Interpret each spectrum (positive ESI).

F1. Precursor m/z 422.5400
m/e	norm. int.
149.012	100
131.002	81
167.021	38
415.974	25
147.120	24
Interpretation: Likely inorganic or metal-containing ion. A better scan would help confirm this. Confidence 0.70. Retention time: 0.0 min.

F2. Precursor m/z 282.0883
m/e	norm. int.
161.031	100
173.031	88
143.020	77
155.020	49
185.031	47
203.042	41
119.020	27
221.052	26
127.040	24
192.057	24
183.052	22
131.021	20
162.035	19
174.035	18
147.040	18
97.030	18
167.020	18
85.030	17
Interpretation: Fragments with one fitting formula: 97.030 C5H5O2+, 85.030 C4H5O2+. Retention time: 0.2 min.

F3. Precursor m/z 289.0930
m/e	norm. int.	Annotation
130.051	100
127.040	91	C6H7O3+ loss of C6H10O5
109.030	39	C6H5O2+ loss of C6H12O6
84.046	23
97.030	12
99.046	11	C5H7O2+ loss of C7H10O6
81.035	7	C5H5O+
141.020	6	C6H5O4+ loss of C6H12O4
128.043	6
85.029	5	C4H5O2+
131.053	5
145.051	4	C6H9O4+ loss of C6H8O4
113.024	4	C5H5O3+ loss of C7H12O5
139.042	4
151.039	3
123.047	3
Interpretation: Ion formula C12H17O8+; adduct and structure open. Confidence 0.98. Retention time: 0.3 min.

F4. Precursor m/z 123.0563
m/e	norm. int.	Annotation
80.051	100	C5H6N+ loss of HNCO
123.055	63	C6H7N2O+ precursor
96.046	32
78.033	29	C5H4N+ loss of CH3NO
105.046	17	C6H5N2+ loss of H2O
91.058	7
81.055	6
95.048	6
79.038	5
Interpretation: Likely Nicotinamide, NC(=O)c1cccnc1 (C6H6N2O, [M+H]+). Confidence 0.90. Retention time: 0.4 min.
Structure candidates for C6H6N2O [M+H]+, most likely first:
- Nicotinamide, NC(=O)c1cccnc1 (90%)
- none of these (10%)

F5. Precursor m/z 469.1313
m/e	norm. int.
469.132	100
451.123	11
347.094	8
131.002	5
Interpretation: Ion formula C19H26NaO12+; adduct and structure open. A better scan would help confirm this. Retention time: 2.6 min.

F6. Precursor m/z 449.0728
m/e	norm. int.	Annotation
317.031	100	C15H9O8+ loss of C5H8O4
318.036	17
302.006	10
285.004	3
319.032	3
Interpretation: Tentatively COc1c(O)cc2c(=O)oc3c(O)c(OC4OCC(O)C(O)C4O)cc4c(=O)oc1c2c34 or a related isomer (C20H16O12, [M+H]+). Confidence 0.52. Retention time: 4.0 min.
Structure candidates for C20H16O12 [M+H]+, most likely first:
- COc1c(O)cc2c(=O)oc3c(O)c(OC4OCC(O)C(O)C4O)cc4c(=O)oc1c2c34 (25%)
- none of these (75%)

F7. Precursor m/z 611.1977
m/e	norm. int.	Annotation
303.087	100	C16H15O6+
304.091	13
153.020	13	C7H5O4+
177.056	9	C10H9O3+
195.031	5	C9H7O5+
85.030	5	C4H5O2+
263.058	4
287.056	3
219.029	3
Interpretation: Tentatively Hesperidin, COc1ccc(C2CC(=O)c3c(O)cc(OC4OC(COC5OC(C)C(O)C(O)C5O)C(O)C(O)C4O)cc3O2)cc1O or a related isomer (C28H34O15, [M+H]+). Likely class: Flavonoids. Confidence 0.52. Retention time: 4.1 min.
Structure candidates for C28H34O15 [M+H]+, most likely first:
- Hesperidin, COc1ccc(C2CC(=O)c3c(O)cc(OC4OC(COC5OC(C)C(O)C(O)C5O)C(O)C(O)C4O)cc3O2)cc1O (52%)
- Neohesperidin, COc1ccc(C2CC(=O)c3c(O)cc(OC4OC(CO)C(O)C(O)C4OC4OC(C)C(O)C(O)C4O)cc3O2)cc1O (15%)
- none of these (33%)

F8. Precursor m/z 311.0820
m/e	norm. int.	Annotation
156.078	100	C6H10N3O2+ loss of C6H5NO2S
156.013	39	C6H6NO2S+ loss of C6H9N3O2
108.046	36	C6H6NO+
311.082	19	C12H15N4O4S+ precursor
92.051	18	C6H6N+
245.105	13	C12H13N4O2+ loss of H2O2S
154.062	12	C6H8N3O2+ loss of C6H7NO2S
173.060	8
155.070	8
218.024	8	C6H8N3O4S+ loss of C6H7N
157.081	7
141.054	5
230.081	4
127.052	4
110.061	3
125.060	3
Interpretation: Likely Sulfadimethoxine, COc1cc(NS(=O)(=O)c2ccc(N)cc2)nc(OC)n1 (C12H14N4O4S, [M+H]+). Likely class: Benzene and substituted derivatives. Confidence 0.79. Retention time: 4.4 min.
Structure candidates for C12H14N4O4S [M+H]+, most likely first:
- Sulfadimethoxine, COc1cc(NS(=O)(=O)c2ccc(N)cc2)nc(OC)n1 (79%)
- sulphamoprine, COc1cc(OC)nc(NS(=O)(=O)c2ccc(N)cc2)n1 (9%)
- Sulfadoxine, COc1ncnc(NS(=O)(=O)c2ccc(N)cc2)c1OC (5%)
- none of these (7%)

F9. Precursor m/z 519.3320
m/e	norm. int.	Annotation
187.149	100	C14H19+
201.165	90	C15H21+
409.312	68	C28H41O2+ loss of C2H6O5
147.118	68	C11H15+
191.145	58	C13H19O+
455.316	55	C29H43O4+ loss of CH2O2 + H2O
391.300	52	C28H39O+ loss of C2H8O6
235.133	47	C14H19O3+
437.307	47	C29H41O3+ loss of CH6O4
175.150	42	C13H19+
119.087	35	C9H11+
173.133	35	C13H17+
135.117	33	C10H15+
203.144	28	C14H19O+
185.133	27	C14H17+
133.102	27	C10H13+
410.315	27
219.177	27	C15H23O+
Interpretation: Likely CC1(C)CCC2(C(=O)O)CCC3(C)C(=CCC4C5(C)CC(O)C(O)C(C)(C(=O)O)C5CCC43C)C2C1O or a close isomer (C30H46O7, [M+H]+). Likely class: Prenol lipids. Confidence 0.70. Retention time: 4.4 min.

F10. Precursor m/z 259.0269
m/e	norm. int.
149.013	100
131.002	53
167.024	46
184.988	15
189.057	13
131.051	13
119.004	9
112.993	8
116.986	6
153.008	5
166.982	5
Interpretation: Likely metal adduct ion. Confidence 0.82. Retention time: 4.5 min.

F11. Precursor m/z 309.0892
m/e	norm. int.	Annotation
263.083	100	C16H11N2O2+ loss of CH2O2
206.086	17	C14H10N2+•
281.094	17	C16H13N2O3+ loss of CO
264.083	16
207.091	6
235.089	5	C15H11N2O+ loss of C2H2O3
217.076	5
205.082	4
303.052	4
131.002	4
Interpretation: Likely Flazin, O=C(O)c1cc2c([nH]c3ccccc32)c(-c2ccc(CO)o2)n1 (C17H12N2O4, [M+H]+). Likely class: Harmala alkaloids. Confidence 0.81. Retention time: 4.6 min.
Structure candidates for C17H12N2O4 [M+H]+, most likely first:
- Flazin, O=C(O)c1cc2c([nH]c3ccccc32)c(-c2ccc(CO)o2)n1 (81%)
- none of these (19%)

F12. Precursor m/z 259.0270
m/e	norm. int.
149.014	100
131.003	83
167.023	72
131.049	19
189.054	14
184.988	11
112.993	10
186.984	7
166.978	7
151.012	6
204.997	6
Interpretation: Likely metal adduct ion. Confidence 0.82. Retention time: 5.0 min.

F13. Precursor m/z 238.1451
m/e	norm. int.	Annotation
178.124	100	C11H16NO+ loss of C2H4O2
136.113	27	C9H14N+ loss of C4H6O3
148.076	26	C9H10NO+ loss of C4H10O2
238.146	13	C13H20NO3+ precursor
109.066	12	C7H9O+ loss of C6H11NO2
179.126	11
150.130	6	C10H16N+ loss of C3H4O3
137.098	5	C9H13O+ loss of C4H7NO2
108.082	5	C7H10N+ loss of C6H10O3
149.082	4
119.085	4
109.103	3
166.088	3
121.090	3
137.116	3
Interpretation: Ion C13H20NO3+, likely [M+H]+ of C13H19NO3; structure open. Confidence 0.85. Retention time: 5.4 min.

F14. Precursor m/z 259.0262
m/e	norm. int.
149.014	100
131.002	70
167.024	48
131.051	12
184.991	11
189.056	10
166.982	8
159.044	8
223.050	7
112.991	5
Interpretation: Likely metal adduct ion. Confidence 0.82. Retention time: 5.6 min.

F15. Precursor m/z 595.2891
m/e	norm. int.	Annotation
335.259	100	C21H35O3+
336.263	22
155.012	12	C3H8O5P+
261.223	8	C18H29O+
261.037	6
98.986	6
173.023	6	C3H10O6P+
121.103	5	C9H13+
119.086	3
147.117	3
133.104	3
95.087	3
149.132	3
107.087	3
Interpretation: Probably LPI 18:3, C27H47O12P, as [M+H]+. Confidence 0.78. Retention time: 6.3 min.

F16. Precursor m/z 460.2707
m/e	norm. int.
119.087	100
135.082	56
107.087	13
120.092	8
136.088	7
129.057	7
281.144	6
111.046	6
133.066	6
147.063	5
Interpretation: Fragments with one fitting formula: 135.082 C9H11O+, 119.087 C9H11+, 111.046 C6H7O2+, 107.087 C8H11+. Retention time: 6.3 min.

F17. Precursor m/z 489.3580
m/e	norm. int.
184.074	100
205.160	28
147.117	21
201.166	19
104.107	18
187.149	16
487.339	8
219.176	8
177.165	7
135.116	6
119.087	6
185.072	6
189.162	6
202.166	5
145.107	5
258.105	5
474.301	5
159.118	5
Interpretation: Fragments with one fitting formula: 119.087 C9H11+, 104.107 C5H14NO+. Often a marker: 104.107 (choline); isomers are possible. Retention time: 6.3 min.

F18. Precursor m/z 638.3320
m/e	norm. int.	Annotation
335.258	100	C21H35O3+
188.093	60	C8H14NO4+
554.286	33
336.262	27
152.071	21	C8H10NO2+
536.282	17	C28H43NO7P+ loss of CH10O5
122.062	16	C7H8NO+
555.289	15
220.040	15
140.071	14	C7H10NO2+
294.075	14	C10H17NO7P+
206.107	12
602.311	10	C29H49NO10P+ loss of 2 H2O
584.294	8
566.282	7
170.085	6
537.275	6
556.288	6
Interpretation: Tentatively Hexosyl LPE 18:3, CCC=CCC=CCC=CCCCCCCCC(=O)OC(CO)COP(=O)(O)OCCNC1OC(CO)C(O)C(O)C1O or a related isomer (C29H52NO12P, [M+H]+). Confidence 0.57. Retention time: 6.4 min.
Structure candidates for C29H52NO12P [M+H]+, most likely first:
- Hexosyl LPE 18:3, CCC=CCC=CCC=CCCCCCCCC(=O)OC(CO)COP(=O)(O)OCCNC1OC(CO)C(O)C(O)C1O (19%)
- CCC=CCC=CCC=CCCCCCCCC(=O)OCC(O)COP(=O)(O)OCCNCC1(O)OCC(O)C(O)C1O (in silico) (7%)
- CCC=CCC=CCC=CCCCCCCCC(=O)OC(CO)COP(=O)(O)OCCNCC1(O)OCC(O)C(O)C1O (in silico) (4%)
- none of these (70%)

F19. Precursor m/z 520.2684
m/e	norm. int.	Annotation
184.075	100	C5H15NO4P+
335.259	48	C21H35O3+ loss of C3H8NO6P
336.262	11
173.023	10	C3H10O6P+
261.222	7	C18H29O+
88.041	6	C3H6NO2+
98.986	6	H4O4P+
125.001	4	C2H6O4P+
185.077	4
348.254	4	C21H34NO3+ loss of C3H9O6P
155.011	4	C3H8O5P+
243.215	4
106.050	3
262.227	3
121.104	3
Interpretation: Probably LPS 18:3, C24H42NO9P, as [M+H]+. Confidence 0.76. Retention time: 6.4 min.

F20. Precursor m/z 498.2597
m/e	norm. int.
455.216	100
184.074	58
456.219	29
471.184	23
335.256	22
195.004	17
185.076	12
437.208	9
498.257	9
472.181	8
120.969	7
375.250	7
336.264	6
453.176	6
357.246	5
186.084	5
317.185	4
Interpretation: Ion formula C23H42NNaO7P+; adduct and structure open. Retention time: 6.5 min.

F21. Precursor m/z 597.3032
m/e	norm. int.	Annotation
337.275	100	C21H37O3+
338.278	26
155.012	13	C3H8O5P+
263.239	6	C18H31O+
339.281	5
335.073	5
98.985	5	H4O4P+
173.021	4	C3H10O6P+
261.037	4
95.087	4
109.102	3
245.229	3
Interpretation: A weak lead: LPI 18:2, C27H49O12P, [M+H]+. Confidence 0.67. Retention time: 6.6 min.

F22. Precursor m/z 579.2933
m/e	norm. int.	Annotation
155.011	100	C3H8O5P+
337.277	26	C21H37O3+
263.239	18	C18H31O+
95.086	13	C7H11+
98.985	11	H4O4P+
317.065	11	C9H18O10P+
338.280	11
109.101	11	C8H13+
107.085	8	C8H11+
137.132	7	C10H17+
161.134	7	C12H17+
123.114	6
149.138	6
264.239	5
245.226	5
121.105	5
147.119	4
135.115	4
Interpretation: Tentative composition C27H48O11P+. Likely class: Glycerophospholipids. Confidence 0.80. Retention time: 6.6 min.

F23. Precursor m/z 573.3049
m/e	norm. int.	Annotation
313.275	100	C19H37O3+
314.278	19
155.012	13	C3H8O5P+
335.073	3
261.036	3
Interpretation: Probably LPI 16:0, C25H49O12P, as [M+H]+. Confidence 0.90. Retention time: 6.8 min.

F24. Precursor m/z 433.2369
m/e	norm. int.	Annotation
98.985	100	H4O4P+
335.259	99	C21H35O3+ loss of H3PO4
261.223	77	C18H29O+ loss of C3H9O6P
155.012	59	C3H8O5P+
121.102	35	C9H13+
149.135	35	C11H17+
107.086	35	C8H11+
173.023	33	C3H10O6P+
135.118	24	C10H15+
243.213	23	C18H27+ loss of C3H11O7P
109.102	23	C8H13+
95.087	21	C7H11+
93.072	20
147.117	20	C11H15+
336.262	19
262.227	19
145.102	19	C11H13+
131.088	18
Interpretation: Ion C21H38O7P+, likely [M+H]+ of C21H37O7P; structure open. Confidence 0.89. Retention time: 6.8 min.

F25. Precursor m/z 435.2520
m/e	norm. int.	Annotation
337.276	100	C21H37O3+ loss of H3PO4
155.012	50	C3H8O5P+
98.985	34	H4O4P+
263.240	26	C18H31O+ loss of C3H9O6P
338.277	17
173.022	16	C3H10O6P+
109.102	12	C8H13+
245.227	12	C18H29+ loss of C3H11O7P
95.087	11	C7H11+
81.071	8	C6H9+
123.117	8	C9H15+
163.149	7	C12H19+
151.151	7
147.118	7	C11H15+
137.135	7	C10H17+
149.132	6	C11H17+
121.103	6	C9H13+
133.105	6
Interpretation: A weak lead: LPA 18:2, C21H39O7P, [M+H]+. Confidence 0.58. Retention time: 7.2 min.

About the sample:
Source given for the study: food metagenome
MS platform: maXis
Study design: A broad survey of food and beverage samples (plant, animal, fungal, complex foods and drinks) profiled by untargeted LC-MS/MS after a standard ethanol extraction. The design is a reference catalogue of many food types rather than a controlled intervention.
Material: Marmalade_all_flavors
Food category: food_source_plant
Extract: ethanol-water (19:1)
Setting: solid material, frozen
Method: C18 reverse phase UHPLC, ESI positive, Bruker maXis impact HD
Dataset: GFOP - Food - Beverage - Data set 1
